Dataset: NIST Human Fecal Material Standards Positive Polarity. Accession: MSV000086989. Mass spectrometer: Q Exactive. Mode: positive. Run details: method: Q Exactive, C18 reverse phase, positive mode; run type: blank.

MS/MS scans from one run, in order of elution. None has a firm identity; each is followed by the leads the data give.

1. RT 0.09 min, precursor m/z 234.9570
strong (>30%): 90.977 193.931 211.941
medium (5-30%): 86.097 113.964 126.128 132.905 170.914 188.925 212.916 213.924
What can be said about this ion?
Reads as inorganic or metal-containing ion. Estimated probability 0.80.

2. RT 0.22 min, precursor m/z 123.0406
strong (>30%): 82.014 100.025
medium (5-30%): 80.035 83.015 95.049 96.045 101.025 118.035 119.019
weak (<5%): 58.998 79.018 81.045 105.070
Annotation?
Likely magnesium adduct ion: MgC4H7N2O+. Estimated probability 0.75.

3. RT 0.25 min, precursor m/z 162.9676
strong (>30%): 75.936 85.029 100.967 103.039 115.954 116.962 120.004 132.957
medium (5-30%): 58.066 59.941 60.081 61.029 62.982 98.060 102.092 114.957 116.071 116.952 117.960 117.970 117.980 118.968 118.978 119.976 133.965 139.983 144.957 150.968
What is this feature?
Reads as inorganic or metal-containing ion. Estimated probability 0.80.

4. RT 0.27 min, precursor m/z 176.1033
strong (>30%): 70.066 [C4H8N+ (C2H6N2O3 lost)] 113.071 [C5H9N2O+ (CH5NO2 lost)] 128.951 159.077 [C6H11N2O3+ (NH3 lost)]
medium (5-30%): 55.935 84.045 [C4H6NO+ (C2H8N2O2 lost)] 87.044 [C4H7O2+ (C2H7N3O lost)] 88.969 90.948 98.060 [C5H8NO+ (CH6N2O2 lost)] 106.992 107.951 112.076 114.055 [C5H8NO2+ (CH6N2O lost)] 115.087 [C5H11N2O+ (CH3NO2 lost)] 115.980 116.071 [C5H10NO2+ (CH4N2O lost)] 117.055 [C5H9O3+ (CH5N3 lost)] 125.003 130.087 131.975 135.946 146.962 149.013 158.003 158.082 160.080
weak (<5%): 153.956
Which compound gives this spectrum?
[M+H]+ of C6H13N3O3, probably Citrulline, NC(=O)NCCCC(N)C(=O)O. Class: Carboxylic acids and derivatives. Estimated probability 0.81.
Chance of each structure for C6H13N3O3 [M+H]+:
Citrulline, NC(=O)NCCCC(N)C(=O)O (0.81)
none of these (0.19)

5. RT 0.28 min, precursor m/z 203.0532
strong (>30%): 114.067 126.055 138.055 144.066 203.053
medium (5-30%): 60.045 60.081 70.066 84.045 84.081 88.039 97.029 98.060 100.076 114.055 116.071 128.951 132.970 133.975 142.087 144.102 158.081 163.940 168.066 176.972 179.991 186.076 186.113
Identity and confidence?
Low-mass fragments fit 138.055 C7H8NO2+, 126.055 C6H8NO2+, 98.060 C5H8NO+, 84.045 C4H6NO+, 60.045 C2H6NO+. Possible markers: 84.045 (glutamate or glutamine fragment).

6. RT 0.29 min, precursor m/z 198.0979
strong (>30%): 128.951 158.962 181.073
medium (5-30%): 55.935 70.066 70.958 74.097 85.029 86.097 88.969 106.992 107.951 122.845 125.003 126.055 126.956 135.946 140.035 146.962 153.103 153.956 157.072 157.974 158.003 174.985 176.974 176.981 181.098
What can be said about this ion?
Ion formula probably C6H16NO6+. Another ion of the same compound would help confirm this. Much of the strong signal is not assigned to this ion.

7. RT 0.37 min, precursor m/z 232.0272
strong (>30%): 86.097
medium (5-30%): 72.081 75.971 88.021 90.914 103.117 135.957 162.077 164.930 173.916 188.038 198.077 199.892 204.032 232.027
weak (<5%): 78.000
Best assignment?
Losses from the precursor: CO2 to 188.038.

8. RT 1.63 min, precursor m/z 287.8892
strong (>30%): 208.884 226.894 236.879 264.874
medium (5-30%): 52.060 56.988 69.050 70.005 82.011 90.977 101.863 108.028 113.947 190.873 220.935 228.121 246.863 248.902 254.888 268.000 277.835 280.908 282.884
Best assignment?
Reads as inorganic or metal-containing ion. Estimated probability 0.80.

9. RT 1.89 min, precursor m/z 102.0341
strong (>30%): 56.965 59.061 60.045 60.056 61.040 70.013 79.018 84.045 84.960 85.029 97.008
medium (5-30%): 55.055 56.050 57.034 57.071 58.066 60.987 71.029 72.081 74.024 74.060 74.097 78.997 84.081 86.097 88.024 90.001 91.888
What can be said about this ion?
No confident match or formula.

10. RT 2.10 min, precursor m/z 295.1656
strong (>30%): 295.166 [precursor]
medium (5-30%): 55.055 [C4H7+] 83.049 [C5H7O+] 90.977 101.060 [C5H9O2+ (C10H14N2O2 lost)] 136.077 [C8H10NO+ (C7H13NO3 lost)] 195.106 195.113 [C10H15N2O2+ (C5H8O2 lost)] 232.924
weak (<5%): 63.987 73.877 92.032 107.058 131.913
What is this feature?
Ion formula probably C15H23N2O4+. Estimated probability 0.70.

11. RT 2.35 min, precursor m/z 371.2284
strong (>30%): 89.060 [C4H9O2+] 133.086 [C6H13O3+]
medium (5-30%): 87.044 [C4H7O2+] 90.977 103.039 [C4H7O3+] 177.113 [C8H17O4+ (C8H18O5 lost)]
weak (<5%): 103.076 [C5H11O2+] 134.090
Identity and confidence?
[M+H]+ of C16H34O9, probably Octaethylene glycol, OCCOCCOCCOCCOCCOCCOCCOCCO. Class: Organooxygen compounds. Estimated probability 0.88.
Chance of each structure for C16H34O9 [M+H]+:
Octaethylene glycol, OCCOCCOCCOCCOCCOCCOCCOCCO (0.88)
none of these (0.12)

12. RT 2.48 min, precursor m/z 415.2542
strong (>30%): 89.060 [C4H9O2+] 133.086 [C6H13O3+]
medium (5-30%): 87.044 [C4H7O2+] 90.063 103.039 [C4H7O3+] 126.128 177.113 [C8H17O4+]
Identity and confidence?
[M+H]+ of C18H38O10, probably Nonaethylene glycol, OCCOCCOCCOCCOCCOCCOCCOCCOCCO. Class: Organooxygen compounds. Estimated probability 0.80.
Chance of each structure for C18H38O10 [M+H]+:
Nonaethylene glycol, OCCOCCOCCOCCOCCOCCOCCOCCOCCO (0.80)
none of these (0.20)

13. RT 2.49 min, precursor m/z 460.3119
strong (>30%): 89.060 [C4H9O2+] 133.086 [C6H13O3+]
medium (5-30%): 75.929 80.963 91.887 134.090 159.947 175.216 177.113 [C8H17O4+] 254.169 258.049 379.128 381.273 395.177 415.255 [C18H39O10+ (C2H7N lost)]
weak (<5%): 54.953
What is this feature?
[M+NH4]+ of C20H42O10; best candidate, uncertain: PEG-10EO, CCOCCOCCOCCOCCOCCOCCOCCOCCOCCO. Class: Organooxygen compounds. Estimated probability 0.52.
Chance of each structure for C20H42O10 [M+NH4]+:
PEG-10EO, CCOCCOCCOCCOCCOCCOCCOCCOCCOCCO (0.52)
none of these (0.48)

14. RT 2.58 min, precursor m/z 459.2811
strong (>30%): 89.060 [C4H9O2+] 133.086 [C6H13O3+]
medium (5-30%): 87.044 [C4H7O2+] 90.063 91.888 103.039 [C4H7O3+] 177.113 [C8H17O4+]
Which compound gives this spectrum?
[M+H]+ of C20H42O11, probably decaethylene glycol, OCCOCCOCCOCCOCCOCCOCCOCCOCCOCCO. Class: Organooxygen compounds. Estimated probability 0.89.
Chance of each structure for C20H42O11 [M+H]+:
decaethylene glycol, OCCOCCOCCOCCOCCOCCOCCOCCOCCOCCO (0.89)
none of these (0.11)

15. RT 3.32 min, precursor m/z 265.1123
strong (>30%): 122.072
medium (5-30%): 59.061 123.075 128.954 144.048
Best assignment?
Tentative formulas, best first: C12H17N4OS+ (score 0.48, explains 48%). Low-mass fragments fit 122.072 C6H8N3+, 59.061 C2H7N2+.

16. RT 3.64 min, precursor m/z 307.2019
strong (>30%): 122.097 [C8H12N+ (C9H15NO3 lost)] 182.118 [C10H16NO2+ (C7H11NO lost)]
medium (5-30%): 86.097 [C5H12N+] 90.977 126.128 [C8H16N+ (C9H11NO3 lost)] 164.108 [C10H14NO+ (C7H13NO2 lost)] 183.121 247.181 [C15H23N2O+ (C2H4O2 lost)] 307.202 [precursor]
weak (<5%): 126.092 [C7H12NO+ (C10H15NO2 lost)]
Annotation?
Ion formula probably C17H27N2O3+. Estimated probability 0.60.

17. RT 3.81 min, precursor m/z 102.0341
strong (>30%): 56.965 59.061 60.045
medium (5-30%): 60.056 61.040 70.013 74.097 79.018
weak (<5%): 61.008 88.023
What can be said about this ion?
No annotation.

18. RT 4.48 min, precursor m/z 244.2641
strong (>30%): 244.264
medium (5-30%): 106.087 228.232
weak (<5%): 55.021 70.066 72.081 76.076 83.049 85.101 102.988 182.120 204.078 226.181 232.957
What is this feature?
Likely formula C15H33NO ([M+H]+, ion C15H34NO+).

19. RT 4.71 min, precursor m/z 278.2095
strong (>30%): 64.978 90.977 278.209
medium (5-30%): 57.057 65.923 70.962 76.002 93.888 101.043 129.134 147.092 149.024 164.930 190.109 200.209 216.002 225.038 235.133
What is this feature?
Ion formula C15H29NNaO2+; adduct and structure open. Another ion of the same compound would help confirm this. Much of the strong signal is not assigned to this ion.
